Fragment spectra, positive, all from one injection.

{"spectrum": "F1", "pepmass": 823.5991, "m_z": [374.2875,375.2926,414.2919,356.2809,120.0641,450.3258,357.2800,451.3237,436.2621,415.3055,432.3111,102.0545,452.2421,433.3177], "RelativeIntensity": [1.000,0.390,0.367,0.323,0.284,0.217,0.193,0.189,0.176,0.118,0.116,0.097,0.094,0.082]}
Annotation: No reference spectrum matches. Formula: undetermined. Fragments with one fitting formula: 120.0641 C4H10NO3+, 102.0545 C4H8NO2+. RT 1057 s.

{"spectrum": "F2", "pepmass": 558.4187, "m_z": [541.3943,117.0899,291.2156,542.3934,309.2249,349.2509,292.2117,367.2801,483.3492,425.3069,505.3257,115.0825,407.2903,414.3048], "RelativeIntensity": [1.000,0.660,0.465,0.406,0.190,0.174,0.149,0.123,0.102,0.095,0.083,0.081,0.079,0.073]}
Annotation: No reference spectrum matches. Formula candidates: C33H56N3O4+ 0.24. Precursor loses NH3 to 541.3943. RT 1047 s.

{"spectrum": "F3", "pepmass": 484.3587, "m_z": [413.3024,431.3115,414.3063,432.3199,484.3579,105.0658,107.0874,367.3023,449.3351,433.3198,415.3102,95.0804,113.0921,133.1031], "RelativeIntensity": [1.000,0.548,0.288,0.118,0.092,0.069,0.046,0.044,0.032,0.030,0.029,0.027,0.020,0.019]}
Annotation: Likely CC(CCCC(CO)C(=O)O)C1CCC2C3C(O)CC4CC(O)CCC4(C)C3CC(O)C12C or a close isomer (C27H46O6, [M+NH4]+). Estimated probability 0.83. RT 1076 s.
Chance of each structure for C27H46O6 [M+NH4]+: CC(CCC(O)C(C)C(=O)O)C1CCC2C3C(O)CC4CC(O)CCC4(C)C3CC(O)C12C 0.29 | CC(CCCC(C)(O)C(=O)O)C1CCC2C3C(O)CC4CC(O)CCC4(C)C3CC(O)C12C 0.09 | CC(CC(O)CC(C)C1CCC2C3C(O)CC4CC(O)CCC4(C)C3CC(O)C12C)C(=O)O 0.08 | CC(CCCC(C)C1CCC2C3C(O)C(O)C4CC(O)CCC4(C)C3CC(O)C12C)C(=O)O 0.07 | CC(CCCC(CO)C(=O)O)C1CCC2C3C(O)CC4CC(O)CCC4(C)C3CC(O)C12C 0.05 | not listed 0.42
Fragment ions: 413.3024: C27H41O3+ | 431.3115: C27H43O4+ | 484.3579: precursor

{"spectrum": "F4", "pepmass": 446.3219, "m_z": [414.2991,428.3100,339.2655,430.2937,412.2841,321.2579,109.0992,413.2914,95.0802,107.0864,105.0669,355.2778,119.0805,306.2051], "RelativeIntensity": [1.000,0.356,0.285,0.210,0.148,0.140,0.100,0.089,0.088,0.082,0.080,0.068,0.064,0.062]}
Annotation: Best ion formula, uncertain: C27H44NO4+. Estimated probability 0.81. RT 1050 s.
Fragment ions: 107.0864: C8H11+ | 109.0992: C8H13+ | 306.2051: C18H28NO3+ | 321.2579: C24H33+ | 339.2655: C24H35O+ | 412.2841: C26H38NO3+ | 414.2991: C26H40NO3+ | 428.3100: C27H42NO3+ | 430.2937: C26H40NO4+

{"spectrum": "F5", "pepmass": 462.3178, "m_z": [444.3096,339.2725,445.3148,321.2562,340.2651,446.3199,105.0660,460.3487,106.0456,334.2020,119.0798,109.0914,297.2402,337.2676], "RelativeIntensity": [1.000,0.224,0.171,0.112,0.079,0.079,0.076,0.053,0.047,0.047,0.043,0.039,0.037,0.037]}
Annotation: Best ion formula, uncertain: C27H44NO5+. Estimated probability 0.82. RT 982 s.
Fragment ions: 321.2562: C24H33+ | 334.2020: C19H28NO4+ | 340.2651: C23H34NO+ | 444.3096: C27H42NO4+

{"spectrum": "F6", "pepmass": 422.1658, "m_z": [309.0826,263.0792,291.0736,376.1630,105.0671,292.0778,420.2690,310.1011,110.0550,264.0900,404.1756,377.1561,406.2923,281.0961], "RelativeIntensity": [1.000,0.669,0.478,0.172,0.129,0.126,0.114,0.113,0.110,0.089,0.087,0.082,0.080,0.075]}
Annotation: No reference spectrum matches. Formula candidates: C21H23F3N3O3+ 0.10. Precursor loses CH2O2 to 376.1630. RT 1027 s.

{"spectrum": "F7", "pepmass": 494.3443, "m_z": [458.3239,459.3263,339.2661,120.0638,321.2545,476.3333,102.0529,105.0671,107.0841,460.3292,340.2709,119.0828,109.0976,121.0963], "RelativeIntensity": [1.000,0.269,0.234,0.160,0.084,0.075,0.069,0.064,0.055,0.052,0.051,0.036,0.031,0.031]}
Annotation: Tentatively Thr-DCA, CC(O)C(NC(=O)CCC(C)C1CCC2C3CCC4CC(O)CCC4(C)C3CC(O)C12C)C(=O)O or a related isomer (C28H47NO6, [M+H]+). Estimated probability 0.70. RT 1019 s.
Fragment ions: 102.0529: C4H8NO2+ | 107.0841: C8H11+ | 120.0638: C4H10NO3+ | 458.3239: C28H44NO4+ | 476.3333: C28H46NO5+

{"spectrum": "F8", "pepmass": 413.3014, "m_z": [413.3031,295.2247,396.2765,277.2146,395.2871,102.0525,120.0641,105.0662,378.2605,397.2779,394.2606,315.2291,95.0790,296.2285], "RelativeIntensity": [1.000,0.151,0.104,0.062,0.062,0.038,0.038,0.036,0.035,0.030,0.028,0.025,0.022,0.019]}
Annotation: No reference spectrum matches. Formula candidates: C22H41N2O5+ 0.62. Under C22H41N2O5+: fragments: 396.2765 C22H38NO5+, 395.2871 C22H39N2O4+, 378.2605 C22H36NO4+, 277.2146 C18H29O2+, 120.0641 C4H10NO3+, 105.0662 C3H9N2O2+. Precursor loses NH3 to 396.2765. RT 1068 s.

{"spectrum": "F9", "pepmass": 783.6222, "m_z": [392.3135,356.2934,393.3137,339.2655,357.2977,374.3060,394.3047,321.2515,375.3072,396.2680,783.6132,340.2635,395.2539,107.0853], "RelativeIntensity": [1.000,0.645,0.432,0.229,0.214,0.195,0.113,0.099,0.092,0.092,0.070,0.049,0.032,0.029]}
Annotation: Best ion formula, uncertain: C48H83N2O6+. Estimated probability 0.64. RT 1062 s.
Fragment ions: 321.2515: C19H33N2O2+ | 340.2635: C23H34NO+ | 356.2934: C24H38NO+ | 374.3060: C24H40NO2+ | 392.3135: C24H42NO3+ | 783.6132: precursor

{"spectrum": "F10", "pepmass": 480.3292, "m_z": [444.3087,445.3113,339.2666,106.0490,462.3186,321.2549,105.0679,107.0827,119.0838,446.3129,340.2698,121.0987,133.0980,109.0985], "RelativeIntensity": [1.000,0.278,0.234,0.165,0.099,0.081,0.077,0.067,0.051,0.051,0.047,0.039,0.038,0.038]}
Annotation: Likely Ser-DCA, CC(CCC(=O)NC(CO)C(=O)O)C1CCC2C3CCC4CC(O)CCC4(C)C3CC(O)C12C or a close isomer (C27H45NO6, [M+H]+). Likely class: Steroids and steroid derivatives. Estimated probability 0.81. RT 984 s.
Chance of each structure for C27H45NO6 [M+H]+: Ser-DCA, CC(CCC(=O)NC(CO)C(=O)O)C1CCC2C3CCC4CC(O)CCC4(C)C3CC(O)C12C 0.14 | not listed 0.86
Fragment ions: 105.0679: C8H9+ | 106.0490: C3H8NO3+ | 119.0838: C9H11+ | 321.2549: C24H33+ | 339.2666: C24H35O+ | 444.3087: C27H42NO4+ | 462.3186: C27H44NO5+

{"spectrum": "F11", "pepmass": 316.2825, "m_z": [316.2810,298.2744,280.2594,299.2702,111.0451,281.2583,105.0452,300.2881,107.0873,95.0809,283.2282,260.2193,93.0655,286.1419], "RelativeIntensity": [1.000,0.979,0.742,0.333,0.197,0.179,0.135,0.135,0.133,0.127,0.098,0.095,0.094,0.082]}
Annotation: Likely formula C18H37NO3 ([M+H]+, ion C18H38NO3+). Estimated probability 0.78. RT 1005 s.
Chance of each structure for C18H37NO3 [M+H]+: Prosopine, CC(O)CCCCCCCCCCC1CCC(O)C(CO)N1 0.22 | not listed 0.78
Fragment ions: 111.0451: C6H7O2+ | 260.2193: C14H30NO3+ | 280.2594: C18H34NO+ | 298.2744: C18H36NO2+ | 316.2810: precursor

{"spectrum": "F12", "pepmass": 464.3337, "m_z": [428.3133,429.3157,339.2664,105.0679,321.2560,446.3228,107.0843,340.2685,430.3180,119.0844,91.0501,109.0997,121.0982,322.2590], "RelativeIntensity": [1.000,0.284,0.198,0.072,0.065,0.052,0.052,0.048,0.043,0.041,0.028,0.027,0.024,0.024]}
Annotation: Likely CC(CCC(=O)NCCC(=O)O)C1CCC2C3CCC4CC(O)CCC4(C)C3CC(O)C12C or a close isomer (C27H45NO5, [M+H]+). Estimated probability 0.74. RT 1086 s.
Fragment ions: 105.0679: C8H9+ | 107.0843: C8H11+ | 119.0844: C9H11+ | 321.2560: C24H33+ | 339.2664: C24H35O+ | 428.3133: C27H42NO3+ | 446.3228: C27H44NO4+

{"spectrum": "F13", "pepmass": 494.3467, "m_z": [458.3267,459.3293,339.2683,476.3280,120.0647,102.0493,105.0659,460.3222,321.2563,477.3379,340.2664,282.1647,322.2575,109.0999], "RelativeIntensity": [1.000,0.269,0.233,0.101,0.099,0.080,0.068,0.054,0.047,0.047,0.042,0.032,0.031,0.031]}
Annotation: Tentatively Thr-DCA, CC(O)C(NC(=O)CCC(C)C1CCC2C3CCC4CC(O)CCC4(C)C3CC(O)C12C)C(=O)O or a related isomer (C28H47NO6, [M+H]+). Likely class: Steroids and steroid derivatives. Estimated probability 0.68. RT 988 s.
Fragment ions: 120.0647: C4H10NO3+ | 458.3267: C28H44NO4+

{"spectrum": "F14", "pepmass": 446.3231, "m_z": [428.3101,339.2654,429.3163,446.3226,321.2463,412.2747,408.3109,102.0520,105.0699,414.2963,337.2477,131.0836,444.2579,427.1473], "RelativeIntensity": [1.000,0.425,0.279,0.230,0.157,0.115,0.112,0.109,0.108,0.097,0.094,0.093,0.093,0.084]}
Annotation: Best ion formula, uncertain: C27H44NO4+. Estimated probability 0.80. RT 1087 s.
Fragment ions: 105.0699: C8H9+ | 131.0836: C10H11+ | 337.2477: C24H33O+ | 339.2654: C24H35O+ | 408.3109: C24H42NO4+ | 414.2963: C26H40NO3+ | 428.3101: C27H42NO3+ | 446.3226: precursor

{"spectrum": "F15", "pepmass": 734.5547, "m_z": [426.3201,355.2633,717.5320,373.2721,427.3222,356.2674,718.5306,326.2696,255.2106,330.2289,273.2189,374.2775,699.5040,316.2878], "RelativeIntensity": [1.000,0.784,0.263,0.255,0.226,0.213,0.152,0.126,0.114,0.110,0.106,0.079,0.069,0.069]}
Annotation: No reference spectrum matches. Formula candidates: C43H76NO8+ 0.36. Precursor loses NH3 to 717.5320. RT 1003 s.

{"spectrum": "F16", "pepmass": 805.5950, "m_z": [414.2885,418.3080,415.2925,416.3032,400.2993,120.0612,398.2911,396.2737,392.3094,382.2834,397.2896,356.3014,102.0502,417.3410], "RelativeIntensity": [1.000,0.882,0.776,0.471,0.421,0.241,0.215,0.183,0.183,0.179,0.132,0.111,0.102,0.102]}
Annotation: Likely formula C24H41NO3 ([2M+Na]+, ion C48H82N2NaO6+). This ion alone may not settle the call. Estimated probability 0.77. RT 1063 s.
Fragment ions: 392.3094: C22H43NNaO3+

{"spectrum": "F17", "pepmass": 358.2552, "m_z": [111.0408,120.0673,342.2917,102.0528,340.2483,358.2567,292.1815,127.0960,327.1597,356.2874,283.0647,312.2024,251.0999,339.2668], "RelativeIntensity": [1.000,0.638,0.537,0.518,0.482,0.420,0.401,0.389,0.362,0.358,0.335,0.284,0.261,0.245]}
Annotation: Best ion formula, uncertain: C19H36NO5+. This scan alone may not settle the call. Much of the strong signal is not assigned to this ion. RT 1055 s.

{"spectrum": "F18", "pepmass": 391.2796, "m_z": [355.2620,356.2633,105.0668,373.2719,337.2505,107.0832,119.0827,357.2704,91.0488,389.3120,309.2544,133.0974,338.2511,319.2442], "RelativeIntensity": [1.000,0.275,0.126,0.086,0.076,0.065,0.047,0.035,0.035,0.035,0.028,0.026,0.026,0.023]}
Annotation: Likely cholic acid, CC(CCC(=O)O)C1CCC2C3C(O)CC4CC(O)CCC4(C)C3CC(O)C12C or a close isomer (C24H40O5, [M+H-H2O]+). Estimated probability 0.75. RT 993 s.
Chance of each structure: Apocholic acid, CC(CCC(=O)O)C1CCC2=C3CCC4CC(O)CCC4(C)C3CC(O)C21C as [M+H]+ 0.30 | cholic acid, CC(CCC(=O)O)C1CCC2C3C(O)CC4CC(O)CCC4(C)C3CC(O)C12C as [M+H-H2O]+ 0.17 | 3a,7k-chenodeoxy-cholic-acid, CC(CCC(=O)O)C1CCC2C3C(=O)CC4CC(O)CCC4(C)C3CCC12C as [M+H]+ 0.08 | 3beta-Hydroxy-11-oxo-5beta-cholan-24-oic Acid, CC(CCC(=O)O)C1CCC2C3CCC4CC(O)CCC4(C)C3C(=O)CC12C as [M+H]+ 0.06 | not listed 0.39
Fragment ions: 107.0832: C8H11+ | 337.2505: C24H33O+ | 355.2620: C24H35O2+ | 373.2719: C24H37O3+

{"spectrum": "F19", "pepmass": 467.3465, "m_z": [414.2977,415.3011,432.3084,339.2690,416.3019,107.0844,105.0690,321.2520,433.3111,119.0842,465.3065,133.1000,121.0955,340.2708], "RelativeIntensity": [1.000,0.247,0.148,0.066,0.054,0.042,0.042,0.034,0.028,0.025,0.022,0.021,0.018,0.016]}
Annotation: Likely formula C26H43NO5 ([M+NH4]+, ion C26H47N2O5+). Likely class: Steroids and steroid derivatives. Estimated probability 0.99. RT 1015 s.
Chance of each structure for C26H43NO5 [M+NH4]+: Glycohyodeoxycholic acid, CC(CCC(=O)NCC(=O)O)C1CCC2C3CC(O)C4CC(O)CCC4(C)C3CCC12C 0.24 | glycodeoxycholic acid, CC(CCC(=O)NCC(=O)O)C1CCC2C3CCC4CC(O)CCC4(C)C3CC(O)C12C 0.23 | not listed 0.53
Fragment ions: 105.0690: C8H9+ | 107.0844: C8H11+ | 339.2690: C24H35O+ | 414.2977: C26H40NO3+ | 432.3084: C26H42NO4+

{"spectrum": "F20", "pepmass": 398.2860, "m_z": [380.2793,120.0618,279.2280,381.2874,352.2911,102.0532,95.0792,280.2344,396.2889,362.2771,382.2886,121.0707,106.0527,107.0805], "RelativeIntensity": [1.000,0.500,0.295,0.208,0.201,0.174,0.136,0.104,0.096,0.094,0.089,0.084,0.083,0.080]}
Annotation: Best ion formula, uncertain: C22H40NO5+. Estimated probability 0.60. RT 1026 s.
Fragment ions: 102.0532: C4H8NO2+ | 279.2280: C18H31O2+ | 380.2793: C22H38NO4+

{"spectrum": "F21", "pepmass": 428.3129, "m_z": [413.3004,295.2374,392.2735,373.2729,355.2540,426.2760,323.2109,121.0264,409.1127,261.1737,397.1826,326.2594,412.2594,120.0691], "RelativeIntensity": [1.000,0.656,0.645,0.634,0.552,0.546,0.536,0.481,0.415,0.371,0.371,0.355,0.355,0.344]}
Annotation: Best ion formula, uncertain: C27H42NO3+. This ion alone may not settle the call. Much of the strong signal is not assigned to this ion. RT 1052 s.

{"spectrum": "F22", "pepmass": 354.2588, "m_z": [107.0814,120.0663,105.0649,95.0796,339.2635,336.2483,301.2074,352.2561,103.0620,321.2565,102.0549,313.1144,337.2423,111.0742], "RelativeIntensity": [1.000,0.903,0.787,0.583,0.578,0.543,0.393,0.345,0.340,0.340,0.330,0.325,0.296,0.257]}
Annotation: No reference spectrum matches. Formula: undetermined. Precursor loses H2O to 336.2483. Fragments with one fitting formula: 102.0549 C4H8NO2+. RT 1029 s.

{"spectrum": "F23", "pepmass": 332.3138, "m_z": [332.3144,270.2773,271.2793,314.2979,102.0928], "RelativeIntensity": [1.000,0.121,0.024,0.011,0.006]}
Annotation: Likely formula C19H41NO3 ([M+H]+, ion C19H42NO3+). Estimated probability 0.84. RT 987 s.
Chance of each structure for C19H41NO3 [M+H]+: CCCCCCCCCCCCCN(CCO)CCOCCO (in silico) 0.16 | not listed 0.84
Fragment ions: 270.2773: C17H36NO+ | 332.3144: precursor

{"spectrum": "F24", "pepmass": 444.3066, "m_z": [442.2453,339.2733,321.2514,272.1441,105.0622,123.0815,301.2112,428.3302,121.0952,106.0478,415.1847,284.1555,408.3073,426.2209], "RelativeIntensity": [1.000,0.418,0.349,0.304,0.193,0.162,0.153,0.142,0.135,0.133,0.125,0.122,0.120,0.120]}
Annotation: Composition C27H42NO4+; not identified further. This ion alone may not settle the call. Much of the strong signal is not assigned to this ion. RT 985 s.

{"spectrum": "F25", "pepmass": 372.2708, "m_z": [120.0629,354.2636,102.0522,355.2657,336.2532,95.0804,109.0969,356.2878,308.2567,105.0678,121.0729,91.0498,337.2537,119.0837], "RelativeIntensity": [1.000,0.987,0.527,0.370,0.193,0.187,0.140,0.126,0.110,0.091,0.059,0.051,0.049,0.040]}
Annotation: Best ion formula, uncertain: C20H38NO5+. This scan alone may not settle the call. Much of the strong signal is not assigned to this ion. RT 1032 s.

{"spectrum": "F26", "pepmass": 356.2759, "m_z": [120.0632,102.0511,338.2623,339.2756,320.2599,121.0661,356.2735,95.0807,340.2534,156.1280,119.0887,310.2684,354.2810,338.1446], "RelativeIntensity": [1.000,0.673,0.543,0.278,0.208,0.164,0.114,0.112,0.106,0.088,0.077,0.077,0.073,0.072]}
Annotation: Likely formula C20H37NO4 ([M+H]+, ion C20H38NO4+). RT 1074 s.

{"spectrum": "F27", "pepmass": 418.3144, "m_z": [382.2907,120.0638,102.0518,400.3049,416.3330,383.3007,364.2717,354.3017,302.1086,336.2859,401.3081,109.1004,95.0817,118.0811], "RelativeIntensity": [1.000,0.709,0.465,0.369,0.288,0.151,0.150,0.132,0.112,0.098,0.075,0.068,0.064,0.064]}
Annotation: Likely formula C22H43NO6 ([M+H]+, ion C22H44NO6+). Estimated probability 0.75. RT 1065 s.
Chance of each structure for C22H43NO6 [M+H]+: 2-(9,10-dihydroxyoctadecanoylamino)-3-hydroxybutanoic acid, CCCCCCCCC(O)C(O)CCCCCCCC(=O)NC(C(=O)O)C(C)O 0.19 | not listed 0.81
Fragment ions: 109.1004: C8H13+ | 120.0638: C4H10NO3+ | 336.2859: C21H38NO2+ | 354.3017: C21H40NO3+ | 364.2717: C18H38NO6+ | 382.2907: C22H40NO4+ | 400.3049: C22H42NO5+

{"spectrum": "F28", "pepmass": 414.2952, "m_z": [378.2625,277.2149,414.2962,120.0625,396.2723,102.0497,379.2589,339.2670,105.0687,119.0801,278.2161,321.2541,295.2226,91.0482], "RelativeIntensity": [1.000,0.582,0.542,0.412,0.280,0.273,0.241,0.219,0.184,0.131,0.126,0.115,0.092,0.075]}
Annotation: Best ion formula, uncertain: C26H40NO3+. This scan alone may not settle the call. Much of the strong signal is not assigned to this ion. RT 1038 s.

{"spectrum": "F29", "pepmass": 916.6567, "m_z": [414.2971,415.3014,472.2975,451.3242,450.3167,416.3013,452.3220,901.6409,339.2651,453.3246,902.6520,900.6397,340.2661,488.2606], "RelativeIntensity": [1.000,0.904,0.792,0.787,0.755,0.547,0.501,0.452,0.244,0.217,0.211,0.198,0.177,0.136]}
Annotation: Best ion formula, uncertain: C52H90N3O10+. This ion alone may not settle the call. Estimated probability 0.79. RT 1046 s.
Fragment ions: 451.3242: C23H47O8+

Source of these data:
Species: Bacillus axarquiensis
Acquired on: micrOTOF-Q II
Extract: ethyl acetate
Material: bacterial culture extract
Medium: A1 liquid medium
Method: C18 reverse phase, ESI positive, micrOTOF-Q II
Insecticidal activity class: C
Title: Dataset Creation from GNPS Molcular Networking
